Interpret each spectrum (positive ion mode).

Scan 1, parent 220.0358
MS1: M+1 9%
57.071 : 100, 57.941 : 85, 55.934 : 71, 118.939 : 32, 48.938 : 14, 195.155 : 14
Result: Likely inorganic or metal-containing ion. tR 25.0 min. CE 20.

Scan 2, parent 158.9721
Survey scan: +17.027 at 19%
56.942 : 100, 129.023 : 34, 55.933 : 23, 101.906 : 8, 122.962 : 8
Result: Likely inorganic or metal-containing ion. tR 25.0 min. CE 20.

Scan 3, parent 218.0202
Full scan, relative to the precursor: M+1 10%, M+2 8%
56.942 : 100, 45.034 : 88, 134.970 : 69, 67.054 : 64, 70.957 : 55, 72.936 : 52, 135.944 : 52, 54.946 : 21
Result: Likely inorganic or metal-containing ion. tR 25.0 min. CE 20.

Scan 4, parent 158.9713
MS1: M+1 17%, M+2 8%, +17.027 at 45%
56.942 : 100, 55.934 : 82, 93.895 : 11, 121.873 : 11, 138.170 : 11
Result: Likely inorganic or metal-containing ion. tR 25.0 min. CE 20.

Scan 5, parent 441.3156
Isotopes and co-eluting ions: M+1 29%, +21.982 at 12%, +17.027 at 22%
45.033 : 100 [C2H5O+], 53.038 : 41 [C4H5+], 177.090 : 34 [C11H13O2+], 271.150 : 29 [C14H23O5+], 107.047 : 26 [C7H7O+], 87.042 : 25 [C4H7O2+], 178.999 : 25, 323.892 : 25, 177.109 : 24, 133.084 : 22, 131.074 : 11, 275.335 : 6, 296.933 : 6, 311.316 : 6
Result: Tentative composition C25H45O6+. This scan alone may not settle the call. tR 25.0 min. CE 20.
Structure candidates for C25H44O6 [M+H]+, most likely first: CCCCCCCCCc1ccc(OCCOCCOCCOCCOCCO)cc1, p=29%; CCCCCCCCCc1ccccc1OCCOCCOCCOCCOCCO, p=3%; none of these, p=68%

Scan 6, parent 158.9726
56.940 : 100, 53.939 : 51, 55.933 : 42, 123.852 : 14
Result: Likely inorganic or metal-containing ion. tR 25.0 min. CE 20.

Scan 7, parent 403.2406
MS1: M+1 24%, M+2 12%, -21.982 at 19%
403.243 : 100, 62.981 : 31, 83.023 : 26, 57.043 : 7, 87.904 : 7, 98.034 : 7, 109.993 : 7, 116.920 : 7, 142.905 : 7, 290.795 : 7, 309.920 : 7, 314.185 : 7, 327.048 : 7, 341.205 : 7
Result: Fragments with one fitting formula: 83.023 C3H3N2O+, 57.043 C2H5N2+. tR 25.0 min. CE 20.

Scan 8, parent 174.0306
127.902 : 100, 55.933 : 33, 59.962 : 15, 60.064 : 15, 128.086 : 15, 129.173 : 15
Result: Likely inorganic or metal-containing ion. tR 25.0 min. CE 20.

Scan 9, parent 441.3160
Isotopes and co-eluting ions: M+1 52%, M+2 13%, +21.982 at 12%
45.033 : 100 [C2H5O+], 57.069 : 95 [C4H9+], 121.063 : 49 [C8H9O+], 46.065 : 37, 291.228 : 35 [C19H31O2+], 61.038 : 34, 177.111 : 33, 209.114 : 29 [C12H17O3+], 41.037 : 26 [C3H5+], 210.120 : 26, 133.086 : 25, 85.110 : 20, 103.054 : 17 [C8H7+], 279.311 : 17, 315.178 : 14 [C16H27O6+], 353.000 : 13, 47.039 : 5, 204.189 : 5
Result: Tentative composition C25H45O6+. This scan alone may not settle the call. tR 25.1 min. CE 20.
Structure candidates for C25H44O6 [M+H]+, most likely first: CCCCCCCCCc1ccc(OCCOCCOCCOCCOCCO)cc1, p=29%; CCCCCCCCCc1ccccc1OCCOCCOCCOCCOCCO, p=3%; none of these, p=68%

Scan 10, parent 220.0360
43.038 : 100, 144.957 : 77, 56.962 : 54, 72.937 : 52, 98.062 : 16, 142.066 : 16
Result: Likely inorganic or metal-containing ion. This scan alone may not settle the call. tR 25.1 min. CE 20.

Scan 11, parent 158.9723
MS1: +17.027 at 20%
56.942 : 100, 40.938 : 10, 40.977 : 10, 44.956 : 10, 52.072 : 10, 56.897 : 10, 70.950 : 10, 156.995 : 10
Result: Likely inorganic or metal-containing ion. tR 25.1 min. CE 20.

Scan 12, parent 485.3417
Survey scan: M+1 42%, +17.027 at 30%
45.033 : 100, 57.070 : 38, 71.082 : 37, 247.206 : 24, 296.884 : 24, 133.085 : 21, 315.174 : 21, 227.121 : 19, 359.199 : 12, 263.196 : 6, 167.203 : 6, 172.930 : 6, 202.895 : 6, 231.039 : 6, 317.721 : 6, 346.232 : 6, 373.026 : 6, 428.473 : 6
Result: Fragments with one fitting formula: 57.070 C4H9+, 45.033 C2H5O+. tR 25.1 min. CE 20.

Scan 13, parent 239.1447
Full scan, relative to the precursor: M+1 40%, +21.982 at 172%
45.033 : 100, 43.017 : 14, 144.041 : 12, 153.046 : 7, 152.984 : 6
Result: Fragments with one fitting formula: 45.033 C2H5O+, 43.017 C2H3O+. tR 25.1 min. CE 20.

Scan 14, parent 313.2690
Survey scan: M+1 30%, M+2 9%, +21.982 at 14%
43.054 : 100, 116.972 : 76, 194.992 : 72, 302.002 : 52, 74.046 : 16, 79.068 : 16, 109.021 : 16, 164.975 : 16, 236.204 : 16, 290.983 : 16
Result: Tentative composition C19H37O3+. This scan alone may not settle the call. Some main peaks are unassigned, so the spectrum may be mixed. tR 25.1 min. CE 20.

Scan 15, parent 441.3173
45.033 : 100 [C2H5O+], 72.087 : 35, 89.058 : 35, 46.040 : 34, 247.204 : 30 [C17H27O+], 133.950 : 27, 290.913 : 27, 43.054 : 23 [C3H7+], 152.020 : 21, 366.816 : 21, 118.077 : 20, 315.178 : 20 [C16H27O6+], 381.982 : 17, 291.282 : 14, 381.132 : 14, 384.889 : 9, 415.718 : 6, 90.910 : 6
Result: Tentative composition C25H45O6+. This scan alone may not settle the call. tR 25.1 min. CE 20.
Structure candidates for C25H44O6 [M+H]+, most likely first: CCCCCCCCCc1ccc(OCCOCCOCCOCCOCCO)cc1, p=29%; CCCCCCCCCc1ccccc1OCCOCCOCCOCCOCCO, p=3%; none of these, p=68%

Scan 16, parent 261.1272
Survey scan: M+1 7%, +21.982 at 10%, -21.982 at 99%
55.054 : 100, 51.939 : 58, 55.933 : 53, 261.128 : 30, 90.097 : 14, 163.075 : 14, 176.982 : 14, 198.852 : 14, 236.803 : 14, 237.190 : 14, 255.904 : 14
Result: Composition C10H22NaO6+; not identified further. Another ion of the same compound would help confirm this. Some main peaks are unassigned, so the spectrum may be mixed. tR 25.1 min. CE 20.

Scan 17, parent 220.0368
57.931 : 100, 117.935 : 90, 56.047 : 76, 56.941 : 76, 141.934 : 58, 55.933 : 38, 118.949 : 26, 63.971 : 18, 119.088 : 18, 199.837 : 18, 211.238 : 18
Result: Likely inorganic or metal-containing ion. tR 25.1 min. CE 20.

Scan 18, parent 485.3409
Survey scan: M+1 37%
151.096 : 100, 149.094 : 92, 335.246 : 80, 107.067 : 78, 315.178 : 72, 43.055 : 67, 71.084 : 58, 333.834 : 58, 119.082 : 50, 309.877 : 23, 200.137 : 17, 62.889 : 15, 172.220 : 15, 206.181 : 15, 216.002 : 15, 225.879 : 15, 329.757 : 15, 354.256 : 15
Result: Fragments with one fitting formula: 71.084 C5H11+, 43.055 C3H7+. tR 25.1 min. CE 20.

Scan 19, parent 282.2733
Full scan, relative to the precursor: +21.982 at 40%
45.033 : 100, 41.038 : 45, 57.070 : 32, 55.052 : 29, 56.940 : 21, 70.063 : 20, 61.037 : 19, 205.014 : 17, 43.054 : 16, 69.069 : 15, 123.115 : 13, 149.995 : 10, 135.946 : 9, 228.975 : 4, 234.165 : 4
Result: Fragments with one fitting formula: 70.063 C4H8N+, 69.069 C5H9+, 57.070 C4H9+, 45.033 C2H5O+, 43.054 C3H7+, 41.038 C3H5+. Commonly read as 70.063 (proline immonium), though other structures fit. tR 25.1 min. CE 20.

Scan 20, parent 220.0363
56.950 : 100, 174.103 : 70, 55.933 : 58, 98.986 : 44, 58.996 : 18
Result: Likely inorganic or metal-containing ion. tR 25.1 min. CE 20.

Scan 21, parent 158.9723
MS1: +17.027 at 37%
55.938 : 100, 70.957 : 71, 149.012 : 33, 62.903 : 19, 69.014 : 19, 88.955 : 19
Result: Likely inorganic or metal-containing ion. tR 25.1 min. CE 20.

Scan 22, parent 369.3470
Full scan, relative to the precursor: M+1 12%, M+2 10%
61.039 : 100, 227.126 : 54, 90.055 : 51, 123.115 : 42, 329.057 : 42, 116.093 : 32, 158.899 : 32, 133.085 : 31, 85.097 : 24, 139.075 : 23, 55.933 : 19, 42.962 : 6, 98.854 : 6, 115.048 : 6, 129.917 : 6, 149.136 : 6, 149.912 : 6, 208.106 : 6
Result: Fragments with one fitting formula: 115.048 C4H7N2O2+, 90.055 C3H8NO2+. tR 25.1 min. CE 20.

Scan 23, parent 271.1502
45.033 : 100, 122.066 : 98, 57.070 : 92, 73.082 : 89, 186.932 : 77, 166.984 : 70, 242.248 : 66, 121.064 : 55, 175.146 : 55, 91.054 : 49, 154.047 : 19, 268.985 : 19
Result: Fragments with one fitting formula: 57.070 C4H9+, 45.033 C2H5O+. tR 25.1 min. CE 20.

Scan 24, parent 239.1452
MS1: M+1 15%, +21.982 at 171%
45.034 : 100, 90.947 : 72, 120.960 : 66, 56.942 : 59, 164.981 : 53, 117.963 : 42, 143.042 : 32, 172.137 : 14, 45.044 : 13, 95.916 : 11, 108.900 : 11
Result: Composition C10H23O6+; not identified further. This scan alone may not settle the call. Some main peaks are unassigned, so the spectrum may be mixed. tR 25.1 min. CE 20.

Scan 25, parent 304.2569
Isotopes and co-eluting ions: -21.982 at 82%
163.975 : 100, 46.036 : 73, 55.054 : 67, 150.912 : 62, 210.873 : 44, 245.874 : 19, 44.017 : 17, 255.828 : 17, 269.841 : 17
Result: Composition C18H35NNaO+; not identified further. Another ion of the same compound would help confirm this. Some main peaks are unassigned, so the spectrum may be mixed. tR 25.1 min. CE 20.

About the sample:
Organism or sample type: Homo sapiens
Acquired on: Bruker TIMS tof MS
Extract: FASP filtrate
Material: urine
Sample metadata: sample source: Urine; chromatography: Reversed phase; Bruker Intensity Solo 1.8 C18-2 (2.1 × 100 mm 1.8 μm 90 Å)
Title: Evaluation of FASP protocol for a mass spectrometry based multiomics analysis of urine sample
